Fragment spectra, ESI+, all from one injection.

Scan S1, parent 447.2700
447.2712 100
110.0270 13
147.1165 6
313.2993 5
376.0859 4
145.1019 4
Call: Best ion formula, uncertain: C24H40NaO6+. A better scan would help confirm this. Retention 256 s.

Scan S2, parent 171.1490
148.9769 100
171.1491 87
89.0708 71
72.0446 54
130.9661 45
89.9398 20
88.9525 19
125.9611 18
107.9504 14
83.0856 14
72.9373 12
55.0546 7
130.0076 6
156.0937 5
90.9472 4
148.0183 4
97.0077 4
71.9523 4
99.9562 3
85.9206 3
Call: Best ion formula, uncertain: C9H19N2O+. Retention 261 s.

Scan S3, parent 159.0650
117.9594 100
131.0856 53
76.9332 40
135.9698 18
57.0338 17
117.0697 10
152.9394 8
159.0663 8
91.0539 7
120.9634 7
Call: Reads as inorganic or metal-containing ion. A better scan would help confirm this. Retention 264 s.

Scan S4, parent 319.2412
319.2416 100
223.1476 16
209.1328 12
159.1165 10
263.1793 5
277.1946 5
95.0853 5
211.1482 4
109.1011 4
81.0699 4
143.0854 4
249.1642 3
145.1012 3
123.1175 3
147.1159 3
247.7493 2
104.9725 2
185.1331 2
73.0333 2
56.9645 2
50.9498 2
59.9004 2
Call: Best ion formula, uncertain: C24H31+. Retention 270 s.
Peak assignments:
81.0699 C6H9+
95.0853 C7H11+
109.1011 C8H13+
123.1175 C9H15+ (loss of C15H16)
143.0854 C11H11+ (loss of C13H20)
145.1012 C11H13+ (loss of C13H18)
147.1159 C11H15+ (loss of C13H16)
159.1165 C12H15+ (loss of C12H16)
185.1331 C14H17+ (loss of C10H14)
209.1328 C16H17+ (loss of C8H14)
211.1482 C16H19+ (loss of C8H12)
223.1476 C17H19+ (loss of C7H12)
249.1642 C19H21+ (loss of C5H10)
263.1793 C20H23+ (loss of C4H8)
277.1946 C21H25+ (loss of C3H6)
319.2416 C24H31+ (precursor)

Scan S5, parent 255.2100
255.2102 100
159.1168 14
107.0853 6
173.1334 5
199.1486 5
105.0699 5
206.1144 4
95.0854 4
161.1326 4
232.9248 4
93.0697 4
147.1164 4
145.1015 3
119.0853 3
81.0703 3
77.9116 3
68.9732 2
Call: Tentatively androst-5-en-3beta,17beta-diol, CC12CCC(O)CC1=CCC1C2CCC2(C)C(O)CCC12 or a related isomer (C19H30O2, [M+H-2H2O]+). Retention 270 s.
Possible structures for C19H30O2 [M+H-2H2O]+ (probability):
androst-5-en-3beta,17beta-diol, CC12CCC(O)CC1=CCC1C2CCC2(C)C(O)CCC12: 0.39
CC12C=CCC1C1C(O)CC3CC(O)CCC3(C)C1CC2: 0.13
Cetadiol, CC12CCC3C(CC=C4CC(O)CCC43C)C1CC(O)C2: 0.05
not listed: 0.43
Peak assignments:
81.0703 C6H9+ (loss of C13H18)
93.0697 C7H9+ (loss of C12H18)
95.0854 C7H11+ (loss of C12H16)
105.0699 C8H9+ (loss of C11H18)
107.0853 C8H11+ (loss of C11H16)
119.0853 C9H11+ (loss of C10H16)
145.1015 C11H13+ (loss of C8H14)
147.1164 C11H15+ (loss of C8H12)
159.1168 C12H15+ (loss of C7H12)
161.1326 C12H17+ (loss of C7H10)
199.1486 C15H19+ (loss of C4H8)
255.2102 C19H27+ (precursor)

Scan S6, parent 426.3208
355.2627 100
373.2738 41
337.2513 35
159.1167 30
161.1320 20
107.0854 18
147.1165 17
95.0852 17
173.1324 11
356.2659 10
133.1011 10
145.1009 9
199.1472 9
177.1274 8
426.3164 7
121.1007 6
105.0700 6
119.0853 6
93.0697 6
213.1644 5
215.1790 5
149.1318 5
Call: Likely Muricholic acid, CC(CCC(=O)O)C1CCC2C3C(O)C(O)C4CC(O)CCC4(C)C3CCC12C (C24H40O5, [M+NH4]+). Class: Steroids and steroid derivatives. Retention 271 s.
Possible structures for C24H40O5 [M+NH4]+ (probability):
Muricholic acid, CC(CCC(=O)O)C1CCC2C3C(O)C(O)C4CC(O)CCC4(C)C3CCC12C: 0.72
CC(CCC(=O)O)C1CCC2C3C(O)CC4CC(O)CCC4(C)C3C(O)CC12C: 0.05
not listed: 0.23
Peak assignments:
93.0697 C7H9+
95.0852 C7H11+
105.0700 C8H9+
107.0854 C8H11+
119.0853 C9H11+
121.1007 C9H13+
133.1011 C10H13+
145.1009 C11H13+
147.1165 C11H15+
149.1318 C11H17+
159.1167 C12H15+
161.1320 C12H17+
173.1324 C13H17+
177.1274 C12H17O+
199.1472 C15H19+
213.1644 C16H21+
215.1790 C16H23+
337.2513 C24H33O+ (loss of H11NO4)
355.2627 C24H35O2+ (loss of H9NO3)
373.2738 C24H37O3+ (loss of 2 H2O + NH3)
426.3164 C24H44NO5+ (precursor)

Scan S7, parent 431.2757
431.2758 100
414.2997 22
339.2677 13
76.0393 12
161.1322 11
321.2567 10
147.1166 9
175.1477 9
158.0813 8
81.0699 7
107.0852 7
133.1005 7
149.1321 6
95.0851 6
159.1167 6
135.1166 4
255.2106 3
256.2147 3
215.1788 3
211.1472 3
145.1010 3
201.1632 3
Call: Best ion formula, uncertain: C24H40NaO5+. Retention 273 s.
Peak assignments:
81.0699 C6H9+
95.0851 C7H11+
107.0852 C8H11+
133.1005 C10H13+
135.1166 C10H15+
145.1010 C11H13+
147.1166 C11H15+
149.1321 C11H17+
159.1167 C12H15+
161.1322 C12H17+
175.1477 C13H19+
201.1632 C15H21+
211.1472 C16H19+
215.1788 C16H23+
255.2106 C19H27+ (loss of C5H13NaO5)
339.2677 C24H35O+ (loss of H5NaO4)
431.2758 C24H40NaO5+ (precursor)

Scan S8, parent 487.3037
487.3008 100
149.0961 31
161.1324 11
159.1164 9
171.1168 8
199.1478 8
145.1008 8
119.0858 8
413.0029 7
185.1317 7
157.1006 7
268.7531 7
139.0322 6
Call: Candidate ion formulas, none certain: C29H43O6+ (78% of fragment height). If C29H43O6+: fragments: 199.1478 C15H19+, 185.1317 C14H17+, 171.1168 C13H15+, 161.1324 C12H17+, 159.1164 C12H15+, 157.1006 C12H13+, 149.0961 C10H13O+, 145.1008 C11H13+, 119.0858 C9H11+. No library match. Retention 273 s.

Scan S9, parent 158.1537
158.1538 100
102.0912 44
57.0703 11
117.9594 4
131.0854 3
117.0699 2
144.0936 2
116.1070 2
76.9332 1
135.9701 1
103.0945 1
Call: Ion C9H20NO+, likely [M+H]+ of C9H19NO; structure open. A better scan would help confirm this. Retention 274 s.
Peak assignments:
57.0703 C4H9+ (loss of C5H11NO)
102.0912 C5H12NO+ (loss of C4H8)
158.1538 C9H20NO+ (precursor)

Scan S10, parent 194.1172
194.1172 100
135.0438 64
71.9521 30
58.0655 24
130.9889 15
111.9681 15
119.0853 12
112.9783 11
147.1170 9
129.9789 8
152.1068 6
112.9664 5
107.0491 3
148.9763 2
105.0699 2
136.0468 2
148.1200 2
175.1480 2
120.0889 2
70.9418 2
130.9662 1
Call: Ion C11H16NO2+, likely [M]+ of C11H16NO2; structure open. Retention 277 s.
Possible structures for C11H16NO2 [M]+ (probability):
(4-carboxyphenyl)methyl-trimethylazanium, C[N+](C)(C)Cc1ccc(C(=O)O)cc1: 0.48
(3-carboxyphenyl)methyl-trimethylazanium, C[N+](C)(C)Cc1cccc(C(=O)O)c1: 0.03
not listed: 0.49
Peak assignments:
58.0655 C3H8N+ (loss of C8H8O2)
107.0491 C7H7O+ (loss of C4H9NO)
119.0853 C9H11+ (loss of C2H5NO2)
135.0438 C8H7O2+ (loss of C3H9N)
152.1068 C9H14NO+ (loss of C2H2O)
194.1172 C11H16NO2+ (precursor)

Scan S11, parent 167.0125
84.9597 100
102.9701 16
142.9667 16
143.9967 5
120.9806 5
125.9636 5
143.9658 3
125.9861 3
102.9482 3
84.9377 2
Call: Reads as inorganic or metal-containing ion. Retention 278 s.

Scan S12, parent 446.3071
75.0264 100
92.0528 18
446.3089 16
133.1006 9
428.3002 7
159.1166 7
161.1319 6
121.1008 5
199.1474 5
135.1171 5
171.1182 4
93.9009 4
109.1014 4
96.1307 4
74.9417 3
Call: Best ion formula, uncertain: C27H44NO2S+. Retention 282 s.
Possible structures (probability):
CSCCNC(=O)CCC(C)C1CCC2C3C(O)C(O)C4CC(O)CCC4(C)C3CCC12C as [M+H-2H2O]+: 0.17
CSCCNC(=O)CCC(C)C1CCC2C3C(O)CC4CC(=O)CCC4(C)C3CCC12C as [M+H-H2O]+ (in silico): 0.06
not listed: 0.77
Peak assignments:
75.0264 C3H7S+
92.0528 C3H10NS+
109.1014 C8H13+
121.1008 C9H13+
133.1006 C10H13+
135.1171 C10H15+
159.1166 C12H15+
161.1319 C12H17+
199.1474 C15H19+
446.3089 C27H44NO2S+ (precursor)

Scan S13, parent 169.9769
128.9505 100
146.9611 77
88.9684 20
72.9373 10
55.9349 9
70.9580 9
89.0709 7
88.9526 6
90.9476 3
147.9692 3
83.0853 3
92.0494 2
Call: Reads as inorganic or metal-containing ion. Retention 283 s.

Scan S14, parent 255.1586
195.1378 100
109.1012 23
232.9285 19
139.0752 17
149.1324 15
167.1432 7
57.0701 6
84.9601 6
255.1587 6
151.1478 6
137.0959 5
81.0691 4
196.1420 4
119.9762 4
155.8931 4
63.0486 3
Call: Ion C14H23O4+, likely [M+H]+ of C14H22O4; structure open. Retention 285 s.
Peak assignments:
57.0701 C4H9+ (loss of C10H14O4)
81.0691 C6H9+ (loss of C8H14O4)
109.1012 C8H13+ (loss of C6H10O4)
137.0959 C9H13O+ (loss of C5H10O3)
139.0752 C8H11O2+ (loss of C6H12O2)
149.1324 C11H17+ (loss of C3H6O4)
151.1478 C11H19+ (loss of C3H4O4)
167.1432 C11H19O+ (loss of C3H4O3)
195.1378 C12H19O2+ (loss of C2H4O2)
255.1587 C14H23O4+ (precursor)

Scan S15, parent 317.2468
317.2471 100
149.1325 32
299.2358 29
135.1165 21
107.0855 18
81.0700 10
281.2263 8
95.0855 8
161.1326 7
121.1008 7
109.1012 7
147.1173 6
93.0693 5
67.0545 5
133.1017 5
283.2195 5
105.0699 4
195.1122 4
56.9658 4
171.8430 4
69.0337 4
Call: Composition C21H33O2+; not identified further. Class: Steroids and steroid derivatives. A better scan would help confirm this. Retention 295 s.
Peak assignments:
67.0545 C5H7+
69.0337 C4H5O+
81.0700 C6H9+
93.0693 C7H9+
95.0855 C7H11+
105.0699 C8H9+
107.0855 C8H11+
109.1012 C8H13+
121.1008 C9H13+ (loss of C12H20O2)
133.1017 C10H13+ (loss of C11H20O2)
135.1165 C10H15+ (loss of C11H18O2)
147.1173 C11H15+ (loss of C10H18O2)
149.1325 C11H17+ (loss of C10H16O2)
161.1326 C12H17+ (loss of C9H16O2)
281.2263 C21H29+ (loss of 2 H2O)
299.2358 C21H31O+ (loss of H2O)
317.2471 C21H33O2+ (precursor)

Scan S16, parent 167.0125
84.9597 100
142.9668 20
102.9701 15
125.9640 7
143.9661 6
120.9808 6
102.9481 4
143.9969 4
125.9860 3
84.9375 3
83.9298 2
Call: Reads as inorganic or metal-containing ion. Retention 301 s.

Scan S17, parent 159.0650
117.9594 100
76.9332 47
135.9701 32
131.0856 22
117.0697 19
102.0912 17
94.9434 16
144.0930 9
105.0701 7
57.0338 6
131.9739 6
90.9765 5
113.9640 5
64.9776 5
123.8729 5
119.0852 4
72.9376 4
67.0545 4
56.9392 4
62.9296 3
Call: Reads as inorganic or metal-containing ion. A better scan would help confirm this. Retention 301 s.

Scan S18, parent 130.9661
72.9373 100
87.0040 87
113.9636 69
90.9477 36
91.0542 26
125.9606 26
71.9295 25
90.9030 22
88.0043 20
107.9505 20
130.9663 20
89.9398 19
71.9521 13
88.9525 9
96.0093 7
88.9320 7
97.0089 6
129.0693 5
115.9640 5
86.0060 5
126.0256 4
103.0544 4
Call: Reads as inorganic or metal-containing ion. Retention 301 s.

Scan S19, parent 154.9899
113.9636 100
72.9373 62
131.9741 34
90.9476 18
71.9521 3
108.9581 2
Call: Reads as inorganic or metal-containing ion. Retention 302 s.

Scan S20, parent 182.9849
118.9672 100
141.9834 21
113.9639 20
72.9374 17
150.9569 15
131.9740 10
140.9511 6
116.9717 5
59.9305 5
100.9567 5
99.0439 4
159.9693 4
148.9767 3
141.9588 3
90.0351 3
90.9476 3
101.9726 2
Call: Reads as inorganic or metal-containing ion. Retention 302 s.

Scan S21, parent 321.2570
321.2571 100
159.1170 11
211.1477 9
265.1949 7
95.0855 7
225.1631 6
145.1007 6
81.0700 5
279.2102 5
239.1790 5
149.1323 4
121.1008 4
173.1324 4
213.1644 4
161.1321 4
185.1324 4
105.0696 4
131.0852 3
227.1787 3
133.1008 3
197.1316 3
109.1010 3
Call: Best ion formula, uncertain: C24H33+. A better scan would help confirm this. Retention 303 s.
Possible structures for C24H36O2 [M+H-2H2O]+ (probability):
CC12CCC(O)CC1=CC(O)C1C2CCC2(C)C(C3=CCCC3)CCC12: 0.26
CC#CC(C)(O)C1CCC2C3CC=C4CC(O)CCC4(C)C3CCC21C: 0.05
CC12CCC(C3=CCCC3)CC1=CC(O)C1C2CCC2(C)C(O)CCC12: 0.05
C=CCC1(O)CC2C3CC=C4CC(O)CCC4(C)C3CCC2(C)C1=CC: 0.03
not listed: 0.61
Peak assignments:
81.0700 C6H9+
95.0855 C7H11+
105.0696 C8H9+
109.1010 C8H13+
121.1008 C9H13+
131.0852 C10H11+ (loss of C14H22)
133.1008 C10H13+ (loss of C14H20)
145.1007 C11H13+ (loss of C13H20)
149.1323 C11H17+ (loss of C13H16)
159.1170 C12H15+ (loss of C12H18)
161.1321 C12H17+ (loss of C12H16)
173.1324 C13H17+ (loss of C11H16)
185.1324 C14H17+ (loss of C10H16)
197.1316 C15H17+ (loss of C9H16)
211.1477 C16H19+ (loss of C8H14)
213.1644 C16H21+ (loss of C8H12)
225.1631 C17H21+ (loss of C7H12)
227.1787 C17H23+ (loss of C7H10)
239.1790 C18H23+ (loss of C6H10)
265.1949 C20H25+ (loss of C4H8)
279.2102 C21H27+ (loss of C3H6)
321.2571 C24H33+ (precursor)

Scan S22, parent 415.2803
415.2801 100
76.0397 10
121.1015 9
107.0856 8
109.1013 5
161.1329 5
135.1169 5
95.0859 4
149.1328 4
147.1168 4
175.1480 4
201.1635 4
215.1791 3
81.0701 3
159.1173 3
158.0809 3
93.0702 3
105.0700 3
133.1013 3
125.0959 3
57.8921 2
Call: Best ion formula, uncertain: C24H40NaO4+. Retention 304 s.
Peak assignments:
81.0701 C6H9+
93.0702 C7H9+
95.0859 C7H11+
105.0700 C8H9+
107.0856 C8H11+
109.1013 C8H13+
121.1015 C9H13+
125.0959 C8H13O+
133.1013 C10H13+
135.1169 C10H15+
147.1168 C11H15+
149.1328 C11H17+
159.1173 C12H15+
161.1329 C12H17+
175.1480 C13H19+
201.1635 C15H21+
215.1791 C16H23+
415.2801 C24H40NaO4+ (precursor)

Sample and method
Organism or sample type: Rattus norvegicus
MS platform: Q Exactive
Sample: material: cecum; setting: site MI; extract: 50% MeOH; method: C18 reverse phase, positive mode, Q Exactive
Study: CMI - SEED - Cecum Metabolomics
